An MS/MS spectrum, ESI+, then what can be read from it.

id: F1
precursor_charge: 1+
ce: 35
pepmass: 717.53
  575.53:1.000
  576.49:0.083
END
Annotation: Best ion formula, uncertain: C39H75NO8P+. The selected precursor is its M+1 isotope peak. Estimated probability 0.82. RT 5996 s.

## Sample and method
Listed for the study as a whole: food metagenome, blank sample
Mass spectrometer: LTQ-FT (Thermo Fisher Scientific)
Sample: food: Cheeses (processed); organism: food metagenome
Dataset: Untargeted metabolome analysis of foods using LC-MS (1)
